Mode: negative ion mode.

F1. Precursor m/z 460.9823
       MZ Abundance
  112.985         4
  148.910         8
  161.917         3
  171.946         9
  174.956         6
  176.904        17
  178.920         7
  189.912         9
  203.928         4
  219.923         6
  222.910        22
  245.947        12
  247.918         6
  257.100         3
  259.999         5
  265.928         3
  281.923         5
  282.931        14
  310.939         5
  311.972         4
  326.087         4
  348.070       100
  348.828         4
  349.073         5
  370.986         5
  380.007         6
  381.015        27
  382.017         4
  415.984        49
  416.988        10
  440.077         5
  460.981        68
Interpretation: Reads as inorganic or metal-containing ion. Collision energy 20.

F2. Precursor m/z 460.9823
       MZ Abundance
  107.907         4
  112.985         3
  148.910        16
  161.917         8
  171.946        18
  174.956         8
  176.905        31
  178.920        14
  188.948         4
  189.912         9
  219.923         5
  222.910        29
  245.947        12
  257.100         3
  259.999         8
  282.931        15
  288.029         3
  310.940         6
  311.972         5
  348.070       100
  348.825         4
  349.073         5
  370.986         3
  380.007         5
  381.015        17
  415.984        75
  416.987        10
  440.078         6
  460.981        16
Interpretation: Reads as inorganic or metal-containing ion. Collision energy 25.

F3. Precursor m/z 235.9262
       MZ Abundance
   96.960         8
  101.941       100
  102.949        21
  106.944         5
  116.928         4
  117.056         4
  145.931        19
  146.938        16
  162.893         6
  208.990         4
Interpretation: Reads as inorganic or metal-containing ion. Collision energy 30.

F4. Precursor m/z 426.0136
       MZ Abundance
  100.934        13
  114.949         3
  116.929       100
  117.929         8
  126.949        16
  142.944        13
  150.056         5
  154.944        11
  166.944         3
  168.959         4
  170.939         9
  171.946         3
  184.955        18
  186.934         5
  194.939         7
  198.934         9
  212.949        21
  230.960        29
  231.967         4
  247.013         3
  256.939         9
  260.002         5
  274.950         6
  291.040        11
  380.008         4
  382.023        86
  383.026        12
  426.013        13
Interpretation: Reads as inorganic or metal-containing ion. Collision energy 25.

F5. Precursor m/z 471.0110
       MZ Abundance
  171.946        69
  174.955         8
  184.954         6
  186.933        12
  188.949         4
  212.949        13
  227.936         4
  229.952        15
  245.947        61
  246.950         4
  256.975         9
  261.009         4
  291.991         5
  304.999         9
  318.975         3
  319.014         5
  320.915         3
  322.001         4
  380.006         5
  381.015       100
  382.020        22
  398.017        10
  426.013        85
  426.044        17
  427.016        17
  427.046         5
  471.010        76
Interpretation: Reads as inorganic or metal-containing ion. A better scan would help confirm this. Collision energy 20.

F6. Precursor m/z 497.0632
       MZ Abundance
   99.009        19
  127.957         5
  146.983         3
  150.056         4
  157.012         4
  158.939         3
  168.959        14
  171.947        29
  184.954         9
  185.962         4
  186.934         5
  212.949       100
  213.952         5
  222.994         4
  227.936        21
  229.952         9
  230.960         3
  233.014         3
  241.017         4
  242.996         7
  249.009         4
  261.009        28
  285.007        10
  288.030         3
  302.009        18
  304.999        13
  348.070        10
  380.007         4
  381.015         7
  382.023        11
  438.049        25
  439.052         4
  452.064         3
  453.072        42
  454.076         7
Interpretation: Mass differences fit CO2 to 453.072. Low-mass fragments fit 99.009 C4H3O3-. Collision energy 30.

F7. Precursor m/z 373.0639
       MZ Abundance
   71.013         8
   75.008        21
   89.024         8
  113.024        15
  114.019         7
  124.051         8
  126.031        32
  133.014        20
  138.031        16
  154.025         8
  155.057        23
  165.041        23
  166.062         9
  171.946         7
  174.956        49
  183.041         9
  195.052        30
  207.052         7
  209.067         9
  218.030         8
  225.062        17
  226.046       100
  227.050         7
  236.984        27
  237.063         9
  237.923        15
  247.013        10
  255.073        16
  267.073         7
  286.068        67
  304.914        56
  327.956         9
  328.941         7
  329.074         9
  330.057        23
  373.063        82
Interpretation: Mass differences fit HNCO to 330.057. Low-mass fragments fit 165.041 C6H5N4O2-, 138.031 C5H4N3O2-, 124.051 C5H6N3O-, 114.019 C4H4NO3-, 113.024 C5H5O3-, 89.024 C3H5O3-, 75.008 C2H3O3-, 71.013 C3H3O2-. Possible markers: 113.024 (hexuronic acid or hexose fragment). Collision energy 20.

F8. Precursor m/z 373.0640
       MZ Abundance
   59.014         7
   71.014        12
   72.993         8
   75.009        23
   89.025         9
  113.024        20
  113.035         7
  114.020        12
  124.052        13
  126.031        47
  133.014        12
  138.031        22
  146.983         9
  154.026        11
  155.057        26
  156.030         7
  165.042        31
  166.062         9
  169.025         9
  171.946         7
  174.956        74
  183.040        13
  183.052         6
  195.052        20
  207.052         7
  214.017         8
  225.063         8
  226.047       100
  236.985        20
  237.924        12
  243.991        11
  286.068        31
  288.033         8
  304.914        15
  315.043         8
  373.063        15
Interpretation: Low-mass fragments fit 169.025 C6H5N2O4-, 165.042 C6H5N4O2-, 156.030 C6H6NO4-, 138.031 C5H4N3O2-, 124.052 C5H6N3O-, 114.020 C4H4NO3-, 113.035 C4H5N2O2-, 113.024 C5H5O3-, 89.025 C3H5O3-, 75.009 C2H3O3-, 72.993 C2HO3-, 71.014 C3H3O2-, 59.014 C2H3O2-. Possible markers: 113.024 (hexuronic acid or hexose fragment). Collision energy 25.

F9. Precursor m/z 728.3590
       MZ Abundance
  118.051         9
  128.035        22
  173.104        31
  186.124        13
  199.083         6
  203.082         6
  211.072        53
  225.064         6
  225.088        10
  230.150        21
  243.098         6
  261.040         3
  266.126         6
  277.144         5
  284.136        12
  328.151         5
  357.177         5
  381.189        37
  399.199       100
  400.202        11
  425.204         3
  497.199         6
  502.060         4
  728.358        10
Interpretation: Low-mass fragments fit 173.104 C6H13N4O2-, 128.035 C5H6NO3-, 118.051 C4H8NO3-. Collision energy 30.

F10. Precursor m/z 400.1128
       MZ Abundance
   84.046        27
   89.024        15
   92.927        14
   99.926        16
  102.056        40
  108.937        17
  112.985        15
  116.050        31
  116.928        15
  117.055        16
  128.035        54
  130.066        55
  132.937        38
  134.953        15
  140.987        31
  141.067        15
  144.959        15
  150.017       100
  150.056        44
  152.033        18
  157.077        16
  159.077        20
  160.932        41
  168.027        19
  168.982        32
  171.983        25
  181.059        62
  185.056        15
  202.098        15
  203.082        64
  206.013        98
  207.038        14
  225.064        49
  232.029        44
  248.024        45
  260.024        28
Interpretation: Low-mass fragments fit 159.077 C6H11N2O3-, 157.077 C10H9N2-, 141.067 C6H9N2O2-, 130.066 C9H8N-, 128.035 C5H6NO3-, 117.055 C5H9O3-, 116.050 C8H6N-, 102.056 C4H8NO2-, 89.024 C3H5O3-, 84.046 C4H6NO-. Collision energy 50.

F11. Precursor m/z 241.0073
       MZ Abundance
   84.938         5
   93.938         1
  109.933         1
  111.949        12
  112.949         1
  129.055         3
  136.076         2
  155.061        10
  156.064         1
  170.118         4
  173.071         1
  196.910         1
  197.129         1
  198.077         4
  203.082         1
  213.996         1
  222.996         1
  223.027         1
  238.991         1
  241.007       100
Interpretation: Not annotated. Collision energy 10.

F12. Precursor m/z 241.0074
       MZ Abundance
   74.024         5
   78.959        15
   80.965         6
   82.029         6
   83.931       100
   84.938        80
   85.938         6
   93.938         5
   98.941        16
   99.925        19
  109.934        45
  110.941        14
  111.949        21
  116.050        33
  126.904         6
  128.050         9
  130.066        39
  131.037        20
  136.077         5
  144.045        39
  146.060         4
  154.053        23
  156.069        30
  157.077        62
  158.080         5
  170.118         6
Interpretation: No annotation. Collision energy 50.

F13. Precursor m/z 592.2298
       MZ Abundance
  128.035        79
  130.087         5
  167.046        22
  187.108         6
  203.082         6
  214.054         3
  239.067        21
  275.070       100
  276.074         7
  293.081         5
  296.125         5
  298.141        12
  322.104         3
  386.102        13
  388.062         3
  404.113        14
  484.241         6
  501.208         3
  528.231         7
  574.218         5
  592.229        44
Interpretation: Low-mass fragments fit 130.087 C6H12NO2-, 128.035 C5H6NO3-. Collision energy 25.

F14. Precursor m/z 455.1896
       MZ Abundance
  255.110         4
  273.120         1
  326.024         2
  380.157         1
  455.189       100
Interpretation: Ion C18H27N6O8-, likely [M-H]- of C18H28N6O8; structure open. A better scan would help confirm this. Collision energy 20.
Peak formulas, by exact mass: 255.110 C10H15N4O4- | 273.120 C10H17N4O5- | 380.157 C16H22N5O6- (C2H5NO2 lost) | 455.189 C18H27N6O8- precursor

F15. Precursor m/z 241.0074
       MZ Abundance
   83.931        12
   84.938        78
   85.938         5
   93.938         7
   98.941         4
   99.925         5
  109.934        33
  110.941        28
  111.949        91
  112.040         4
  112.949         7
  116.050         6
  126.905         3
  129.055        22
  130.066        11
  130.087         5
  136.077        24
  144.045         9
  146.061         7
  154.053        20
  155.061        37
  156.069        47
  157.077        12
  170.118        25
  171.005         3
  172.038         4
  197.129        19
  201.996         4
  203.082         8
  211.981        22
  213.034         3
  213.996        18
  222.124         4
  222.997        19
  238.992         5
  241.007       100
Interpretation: Mass differences fit H2O to 222.997, HCN to 213.996. Collision energy 25.

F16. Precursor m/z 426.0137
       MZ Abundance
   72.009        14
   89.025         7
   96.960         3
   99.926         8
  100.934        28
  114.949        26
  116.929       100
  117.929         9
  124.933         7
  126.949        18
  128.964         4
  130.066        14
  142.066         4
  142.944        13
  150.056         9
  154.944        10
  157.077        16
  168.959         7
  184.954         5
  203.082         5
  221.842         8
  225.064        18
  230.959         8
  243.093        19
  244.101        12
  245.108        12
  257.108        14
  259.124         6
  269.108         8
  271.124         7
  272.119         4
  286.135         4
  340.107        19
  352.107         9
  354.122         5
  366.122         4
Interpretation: Reads as inorganic or metal-containing ion. A better scan would help confirm this. Collision energy 50.

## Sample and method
Species named by the depositors: Homo sapiens
Title: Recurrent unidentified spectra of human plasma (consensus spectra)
